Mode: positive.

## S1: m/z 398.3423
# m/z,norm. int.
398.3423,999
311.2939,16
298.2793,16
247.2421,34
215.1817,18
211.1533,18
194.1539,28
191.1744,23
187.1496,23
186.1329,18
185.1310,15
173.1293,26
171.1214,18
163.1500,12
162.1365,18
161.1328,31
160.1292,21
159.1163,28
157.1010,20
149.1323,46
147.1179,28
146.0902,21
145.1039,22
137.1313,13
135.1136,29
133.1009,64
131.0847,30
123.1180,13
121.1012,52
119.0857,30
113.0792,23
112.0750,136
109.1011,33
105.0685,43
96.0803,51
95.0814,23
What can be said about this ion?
Tentative composition C27H44NO+. tR 11.8 min.
Structure candidates for C27H43NO [M+H]+, most likely first: CCC1C=C2CC(O)CCC2(C)C2CCC3(C)C(C4CCNCC4)=C(C)CC3C12, p=5%; CCC1=C(C2CCNC2)C2(C)CCC3C(C(CC)C=C4CC(O)CCC43C)C2C1, p=5%; CC1CCC2C(C)C3CCC4C5CC=C6CC(O)CCC6(C)C5CCC34CN2C1, p=5%; Solanidine, CC1CCC2C(C)C3C(CC4C5CC=C6CC(O)CCC6(C)C5CCC43C)N2C1, p=4%; none of these, p=81%
Peak assignments: 398.3423 C27H44NO+ (precursor); 247.2421 C18H31+ (C9H13NO lost); 194.1539 C12H20NO+; 185.1310 C14H17+; 161.1328 C12H17+; 159.1163 C12H15+; 157.1010 C12H13+; 149.1323 C11H17+; 137.1313 C10H17+; 133.1009 C10H13+; 131.0847 C10H11+; 121.1012 C9H13+; 119.0857 C9H11+; 112.0750 C6H10NO+; 109.1011 C8H13+; 96.0803 C6H10N+

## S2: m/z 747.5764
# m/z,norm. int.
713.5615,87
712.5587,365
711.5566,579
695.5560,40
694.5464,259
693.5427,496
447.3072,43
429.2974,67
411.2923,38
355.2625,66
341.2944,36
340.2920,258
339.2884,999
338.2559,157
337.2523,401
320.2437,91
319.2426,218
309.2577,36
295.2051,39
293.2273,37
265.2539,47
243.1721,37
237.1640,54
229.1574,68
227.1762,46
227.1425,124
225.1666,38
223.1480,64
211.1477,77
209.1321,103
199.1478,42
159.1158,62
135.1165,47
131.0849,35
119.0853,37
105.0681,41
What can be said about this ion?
C45H79O8+; most likely C45H78O8 as [M+H]+. No structure assigned. Likely class: Steroids and steroid derivatives. tR 11.7 min.
Structure candidates for C45H78O8 [M+H]+, most likely first: CCCCCCCCC=CCCCCCCCC(=O)OC(CO)COC(=O)CCC(C)C1CCC2C3C(O)CC4CC(O)CCC4(C)C3CC(O)C12C (in silico), p=12%; CCCCCCCCC=CCCCCCCCC(=O)OCC(CO)OC(=O)CCC(C)C1CCC2C3C(O)CC4CC(O)CCC4(C)C3CC(O)C12C (in silico), p=8%; none of these, p=80%
Peak assignments: 712.5587 C45H76O6+•; 711.5566 C45H75O6+ (2 H2O lost); 693.5427 C45H73O5+ (3 H2O lost); 447.3072 C27H43O5+; 429.2974 C27H41O4+; 355.2625 C24H35O2+; 339.2884 C21H39O3+; 337.2523 C24H33O+; 319.2426 C24H31+; 237.1640 C18H21+; 229.1574 C16H21O+; 227.1425 C16H19O+; 223.1480 C17H19+; 211.1477 C16H19+; 209.1321 C16H17+; 199.1478 C15H19+; 159.1158 C12H15+; 135.1165 C10H15+

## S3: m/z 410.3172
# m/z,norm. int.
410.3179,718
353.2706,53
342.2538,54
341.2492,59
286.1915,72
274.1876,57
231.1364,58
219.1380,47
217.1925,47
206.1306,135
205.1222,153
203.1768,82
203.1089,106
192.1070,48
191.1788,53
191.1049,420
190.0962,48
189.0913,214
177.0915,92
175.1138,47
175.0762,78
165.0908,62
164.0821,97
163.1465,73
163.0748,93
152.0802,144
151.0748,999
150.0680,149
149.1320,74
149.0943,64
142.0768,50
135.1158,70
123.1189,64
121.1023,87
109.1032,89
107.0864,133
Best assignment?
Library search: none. Formula: undetermined. Small ions: 149.1320 C11H17+, 135.1158 C10H15+, 107.0864 C8H11+. tR 11.3 min.

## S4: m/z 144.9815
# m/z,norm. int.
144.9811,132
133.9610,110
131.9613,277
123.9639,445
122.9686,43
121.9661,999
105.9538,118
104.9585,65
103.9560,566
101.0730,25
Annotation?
Likely inorganic or metal-containing ion. tR 11.6 min.

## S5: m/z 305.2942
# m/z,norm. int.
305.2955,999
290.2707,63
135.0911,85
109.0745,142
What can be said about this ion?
The ion is C20H37N2+. tR 11.8 min.
Peak assignments: 305.2955 C20H37N2+ (precursor); 290.2707 C19H34N2+•; 135.0911 C8H11N2+ (C12H26 lost)

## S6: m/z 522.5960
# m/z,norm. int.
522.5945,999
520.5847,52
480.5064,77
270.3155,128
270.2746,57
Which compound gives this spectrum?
The ion is C36H76N+. tR 11.3 min.

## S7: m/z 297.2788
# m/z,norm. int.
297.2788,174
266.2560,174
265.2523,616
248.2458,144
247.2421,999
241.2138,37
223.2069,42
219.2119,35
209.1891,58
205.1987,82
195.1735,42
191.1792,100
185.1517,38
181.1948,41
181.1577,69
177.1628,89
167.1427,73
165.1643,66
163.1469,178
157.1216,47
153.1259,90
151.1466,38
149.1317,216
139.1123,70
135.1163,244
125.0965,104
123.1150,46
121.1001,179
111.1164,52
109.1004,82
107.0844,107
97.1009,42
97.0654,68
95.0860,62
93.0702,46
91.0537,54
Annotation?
C19H37O2+; most likely C19H36O2 as [M+H]+. No structure assigned. Likely class: Fatty Acyls. tR 11.4 min.
Peak assignments: 297.2788 C19H37O2+ (precursor); 265.2523 C18H33O+ (CH4O lost); 247.2421 C18H31+ (CH6O2 lost); 209.1891 C14H25O+ (C5H12O lost); 195.1735 C13H23O+ (C6H14O lost); 181.1948 C13H25+ (C6H12O2 lost); 181.1577 C12H21O+ (C7H16O lost); 167.1427 C11H19O+ (C8H18O lost); 165.1643 C12H21+ (C7H16O2 lost); 163.1469 C12H19+ (C7H18O2 lost); 157.1216 C9H17O2+ (C10H20 lost); 149.1317 C11H17+ (C8H20O2 lost); 139.1123 C9H15O+ (C10H22O lost); 135.1163 C10H15+ (C9H22O2 lost); 125.0965 C8H13O+ (C11H24O lost); 121.1001 C9H13+ (C10H24O2 lost); 111.1164 C8H15+ (C11H22O2 lost); 109.1004 C8H13+ (C11H24O2 lost); 107.0844 C8H11+ (C11H26O2 lost); 97.1009 C7H13+; 97.0654 C6H9O+; 95.0860 C7H11+; 93.0702 C7H9+; 91.0537 C7H7+

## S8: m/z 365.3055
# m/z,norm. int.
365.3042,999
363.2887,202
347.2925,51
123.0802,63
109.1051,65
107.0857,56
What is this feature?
C23H41O3+; most likely C23H40O3 as [M+H]+. No structure assigned. tR 11.6 min.

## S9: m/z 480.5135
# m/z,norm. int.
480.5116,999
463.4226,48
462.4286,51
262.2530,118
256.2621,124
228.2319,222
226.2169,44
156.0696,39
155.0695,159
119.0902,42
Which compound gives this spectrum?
The ion is C32H66NO+. tR 11.4 min.

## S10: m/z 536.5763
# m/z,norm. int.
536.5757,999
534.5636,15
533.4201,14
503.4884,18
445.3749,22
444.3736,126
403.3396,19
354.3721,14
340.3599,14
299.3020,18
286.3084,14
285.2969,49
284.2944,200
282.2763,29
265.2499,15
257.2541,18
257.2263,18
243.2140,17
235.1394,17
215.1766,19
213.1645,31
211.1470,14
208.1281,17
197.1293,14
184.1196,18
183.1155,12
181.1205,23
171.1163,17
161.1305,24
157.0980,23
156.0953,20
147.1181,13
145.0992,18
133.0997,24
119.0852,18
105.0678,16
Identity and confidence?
[M+H]+ of C36H73NO; a weak lead is N-octadecyloctadecanamide, CCCCCCCCCCCCCCCCCCNC(=O)CCCCCCCCCCCCCCCCC or something close to it. tR 11.7 min.

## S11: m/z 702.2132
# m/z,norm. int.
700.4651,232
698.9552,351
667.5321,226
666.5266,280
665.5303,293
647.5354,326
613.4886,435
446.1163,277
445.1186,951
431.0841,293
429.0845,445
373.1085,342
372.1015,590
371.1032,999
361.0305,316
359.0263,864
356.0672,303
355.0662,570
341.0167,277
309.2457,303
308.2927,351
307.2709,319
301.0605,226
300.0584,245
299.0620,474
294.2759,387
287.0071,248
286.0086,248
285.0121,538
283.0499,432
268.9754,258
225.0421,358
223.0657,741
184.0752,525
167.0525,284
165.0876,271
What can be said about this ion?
Likely siloxane background ion. A better scan would help confirm this. tR 11.6 min.

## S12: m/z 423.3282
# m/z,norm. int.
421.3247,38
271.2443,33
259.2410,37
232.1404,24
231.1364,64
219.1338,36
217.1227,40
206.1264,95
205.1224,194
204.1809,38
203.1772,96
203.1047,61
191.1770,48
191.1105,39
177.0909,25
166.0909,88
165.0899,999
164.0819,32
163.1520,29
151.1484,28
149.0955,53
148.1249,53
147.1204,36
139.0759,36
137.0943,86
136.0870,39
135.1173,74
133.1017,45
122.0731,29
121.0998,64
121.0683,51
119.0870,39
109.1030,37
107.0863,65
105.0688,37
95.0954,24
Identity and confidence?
Tentative composition C29H43O2+. Likely class: Prenol lipids. tR 11.6 min.
Structure candidates, most likely first: Vatiquinone, CC(C)=CCCC(C)=CCCC(C)=CCCC(C)(O)CCC1=C(C)C(=O)C(C)=C(C)C1=O as [M+H-H2O]+, p=7%; CC(C=CC1C(C)CCCC1(C)C)=CC=CC1(C)CCc2c(C)c(O)c(C)c(C)c2O1 as [M+H]+, p=6%; CC(C)=CCCC(C)=CCCC(C)=CC=CC1(C)CCc2c(C)c(O)c(C)c(C)c2O1 as [M+H]+ (in silico), p=4%; none of these, p=83%
Peak assignments: 231.1364 C15H19O2+ (C14H24 lost); 205.1224 C13H17O2+; 165.0899 C10H13O2+; 149.0955 C10H13O+; 135.1173 C10H15+; 133.1017 C10H13+; 107.0863 C8H11+

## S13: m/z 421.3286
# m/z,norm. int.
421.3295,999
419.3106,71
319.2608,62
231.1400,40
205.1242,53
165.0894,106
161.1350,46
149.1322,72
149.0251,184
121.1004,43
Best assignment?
The ion is C24H46NaO4+. Another ion of the same compound would help confirm this. tR 11.8 min.

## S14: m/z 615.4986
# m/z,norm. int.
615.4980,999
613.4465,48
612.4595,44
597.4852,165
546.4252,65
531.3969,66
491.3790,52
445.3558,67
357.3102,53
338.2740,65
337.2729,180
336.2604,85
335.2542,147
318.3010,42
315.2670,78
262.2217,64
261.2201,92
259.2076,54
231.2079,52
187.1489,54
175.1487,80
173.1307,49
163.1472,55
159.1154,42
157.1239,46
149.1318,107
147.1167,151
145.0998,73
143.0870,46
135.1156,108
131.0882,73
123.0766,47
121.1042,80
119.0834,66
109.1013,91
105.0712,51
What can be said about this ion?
C39H67O5+; most likely C39H66O5 as [M+H]+. No structure assigned. tR 11.4 min.

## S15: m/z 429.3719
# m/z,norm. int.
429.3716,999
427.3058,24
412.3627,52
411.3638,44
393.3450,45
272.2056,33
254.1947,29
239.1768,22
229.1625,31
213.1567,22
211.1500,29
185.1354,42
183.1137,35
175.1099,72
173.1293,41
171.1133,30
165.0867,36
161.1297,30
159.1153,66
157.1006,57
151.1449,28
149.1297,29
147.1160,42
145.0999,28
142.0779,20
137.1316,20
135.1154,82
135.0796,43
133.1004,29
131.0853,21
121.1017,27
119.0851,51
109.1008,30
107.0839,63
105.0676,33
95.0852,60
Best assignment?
The ion is C29H49O2+. tR 11.5 min.

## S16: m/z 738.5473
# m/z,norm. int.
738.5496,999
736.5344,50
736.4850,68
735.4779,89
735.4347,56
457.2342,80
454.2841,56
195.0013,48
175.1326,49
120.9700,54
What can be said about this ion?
Tentative composition C40H77NNaO9+. A better scan would help confirm this. tR 11.9 min.

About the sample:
Sample origin: Homo sapiens
Mass spectrometer: maXis
Study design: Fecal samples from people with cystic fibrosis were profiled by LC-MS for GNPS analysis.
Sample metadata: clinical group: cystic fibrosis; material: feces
Title: CF Fecal study
